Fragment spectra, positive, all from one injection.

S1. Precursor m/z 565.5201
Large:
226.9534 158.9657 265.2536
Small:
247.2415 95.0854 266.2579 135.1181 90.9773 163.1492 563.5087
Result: Tentative composition C36H69O4+. Much of the strong signal is not assigned to this ion. Retention time: 12.1 min.

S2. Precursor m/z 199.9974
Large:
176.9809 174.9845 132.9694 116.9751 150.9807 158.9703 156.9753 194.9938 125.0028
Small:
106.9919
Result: Likely inorganic or metal-containing ion. (p = 0.80). Retention time: 12.5 min.

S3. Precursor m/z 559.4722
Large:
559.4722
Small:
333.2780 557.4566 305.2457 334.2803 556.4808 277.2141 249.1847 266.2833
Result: Tentative composition C34H64NaO4+. (p = 0.64). Retention time: 12.0 min.
Structure candidates for C34H64O4 [M+Na]+, most likely first: 5% 12-[(Z)-tetradec-9-enoyl]oxyicosanoic acid, CCCCC=CCCCCCCCC(=O)OC(CCCCCCCC)CCCCCCCCCCC(=O)O; 4% 8-[(Z)-tetradec-9-enoyl]oxyicosanoic acid, CCCCC=CCCCCCCCC(=O)OC(CCCCCCCCCCCC)CCCCCCC(=O)O; 4% 19-[(Z)-tetradec-9-enoyl]oxyicosanoic acid, CCCCC=CCCCCCCCC(=O)OC(C)CCCCCCCCCCCCCCCCCC(=O)O; 4% 13-[(Z)-tetradec-9-enoyl]oxyicosanoic acid, CCCCC=CCCCCCCCC(=O)OC(CCCCCCC)CCCCCCCCCCCC(=O)O; 4% 8-[(Z)-icos-11-enoyl]oxytetradecanoic acid, CCCCCCCCC=CCCCCCCCCCC(=O)OC(CCCCCC)CCCCCCC(=O)O; 79% none of these

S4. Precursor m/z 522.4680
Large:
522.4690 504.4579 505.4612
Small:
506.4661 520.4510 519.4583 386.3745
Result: Precursor loses H2O to 504.4579. Tentative formulas, best first: C36H60NO+ (score 0.89, explains 71%). Top candidate: [M+H]+ of C36H59NO. Retention time: 12.0 min.

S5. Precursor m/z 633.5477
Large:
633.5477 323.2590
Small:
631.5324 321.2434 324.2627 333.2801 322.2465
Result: Likely inorganic or metal-containing ion. This scan alone may not settle the call. (p = 0.68). Retention time: 11.7 min.

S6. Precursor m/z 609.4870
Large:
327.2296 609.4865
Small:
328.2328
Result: Tentative formulas, best first: C33H70O7P+ (score 0.17, explains 84%). Retention time: 11.9 min.

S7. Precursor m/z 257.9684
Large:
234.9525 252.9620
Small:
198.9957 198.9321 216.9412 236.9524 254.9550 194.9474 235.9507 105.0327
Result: Likely inorganic or metal-containing ion. (p = 0.80). Retention time: 12.5 min.

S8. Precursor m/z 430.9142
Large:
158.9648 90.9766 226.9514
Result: Likely inorganic or metal-containing ion. (p = 0.80). Retention time: 12.2 min.

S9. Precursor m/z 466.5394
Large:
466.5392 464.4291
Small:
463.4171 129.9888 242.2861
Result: Likely inorganic or metal-containing ion. This scan alone may not settle the call. (p = 0.62). Retention time: 11.6 min.

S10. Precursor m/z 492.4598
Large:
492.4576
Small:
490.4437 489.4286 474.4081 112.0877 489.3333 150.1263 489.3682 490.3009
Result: Tentative formulas, best first: C35H58N+ (score 0.55, explains 50%). Top candidate: [M+H]+ of C35H57N. Retention time: 11.6 min.

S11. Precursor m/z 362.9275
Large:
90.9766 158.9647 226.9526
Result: Probably not a sample metabolite as such: salt cluster ion, C2H9O10SNa6+. (p = 0.97). Retention time: 12.2 min.

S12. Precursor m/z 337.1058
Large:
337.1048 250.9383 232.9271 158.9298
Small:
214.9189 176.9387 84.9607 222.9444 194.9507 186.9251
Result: Tentative composition C18H18NaO5+. This ion alone may not settle the call. Much of the strong signal is not assigned to this ion. Retention time: 12.3 min.

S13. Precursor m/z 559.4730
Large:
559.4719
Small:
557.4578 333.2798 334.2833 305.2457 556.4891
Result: Tentative composition C34H64NaO4+. (p = 0.64). Retention time: 11.9 min.
Structure candidates for C34H64O4 [M+Na]+, most likely first: 5% 12-[(Z)-tetradec-9-enoyl]oxyicosanoic acid, CCCCC=CCCCCCCCC(=O)OC(CCCCCCCC)CCCCCCCCCCC(=O)O; 4% 8-[(Z)-tetradec-9-enoyl]oxyicosanoic acid, CCCCC=CCCCCCCCC(=O)OC(CCCCCCCCCCCC)CCCCCCC(=O)O; 4% 19-[(Z)-tetradec-9-enoyl]oxyicosanoic acid, CCCCC=CCCCCCCCC(=O)OC(C)CCCCCCCCCCCCCCCCCC(=O)O; 4% 13-[(Z)-tetradec-9-enoyl]oxyicosanoic acid, CCCCC=CCCCCCCCC(=O)OC(CCCCCCC)CCCCCCCCCCCC(=O)O; 4% 8-[(Z)-icos-11-enoyl]oxytetradecanoic acid, CCCCCCCCC=CCCCCCCCCCC(=O)OC(CCCCCC)CCCCCCC(=O)O; 79% none of these

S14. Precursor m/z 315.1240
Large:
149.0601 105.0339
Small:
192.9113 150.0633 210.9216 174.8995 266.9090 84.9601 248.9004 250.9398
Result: Likely Diethylene glycol dibenzoate, O=C(OCCOCCOC(=O)c1ccccc1)c1ccccc1 (C18H18O5, [M+H]+). (p = 0.86). Retention time: 12.5 min.
Peak assignments: 105.0339 C7H5O+ benzoyl; 149.0601 C9H9O2+ (*CCOC(=O)c1ccccc1)
Structure candidates for C18H18O5 [M+H]+, most likely first: 86% Diethylene glycol dibenzoate, O=C(OCCOCCOC(=O)c1ccccc1)c1ccccc1; 14% none of these

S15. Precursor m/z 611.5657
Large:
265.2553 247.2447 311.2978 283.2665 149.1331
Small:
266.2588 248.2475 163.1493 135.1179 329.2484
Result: Tentative composition C38H75O5+. (p = 0.58). Retention time: 11.7 min.
Peak assignments: 135.1179 C10H15+; 149.1331 C11H17+; 163.1493 C12H19+; 247.2447 C18H31+; 265.2553 C18H33O+; 283.2665 C18H35O2+; 311.2978 C20H39O2+

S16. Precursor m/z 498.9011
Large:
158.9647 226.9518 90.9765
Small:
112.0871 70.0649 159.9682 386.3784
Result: Probably not a sample metabolite as such: salt cluster ion, C7H3O10F6Na6+. (p = 0.96). Retention time: 12.2 min.

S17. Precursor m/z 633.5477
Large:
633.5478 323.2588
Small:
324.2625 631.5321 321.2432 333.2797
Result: Likely inorganic or metal-containing ion. This scan alone may not settle the call. (p = 0.66). Retention time: 11.7 min.

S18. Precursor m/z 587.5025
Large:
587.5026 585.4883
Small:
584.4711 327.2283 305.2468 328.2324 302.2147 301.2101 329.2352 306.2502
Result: Tentative formulas, best first: C33H67N2O6+ (score 0.14, explains 80%). Retention time: 12.0 min.

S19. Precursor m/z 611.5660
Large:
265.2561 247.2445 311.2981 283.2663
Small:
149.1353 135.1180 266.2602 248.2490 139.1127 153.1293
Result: Tentative composition C38H75O5+. (p = 0.58). Retention time: 11.7 min.
Peak assignments: 135.1180 C10H15+; 139.1127 C9H15O+; 153.1293 C10H17O+; 247.2445 C18H31+; 265.2561 C18H33O+; 283.2663 C18H35O2+; 311.2981 C20H39O2+

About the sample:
Organism: Homo sapiens
Acquired on: impact
Run details: material: feces; method: C18 reverse phase, positive ESI, Bruker Maxis Impact; clinical group: type 1 diabetes; extract: methanol-water (1:1)
Project: SEED Grants - - Fecal
Accession: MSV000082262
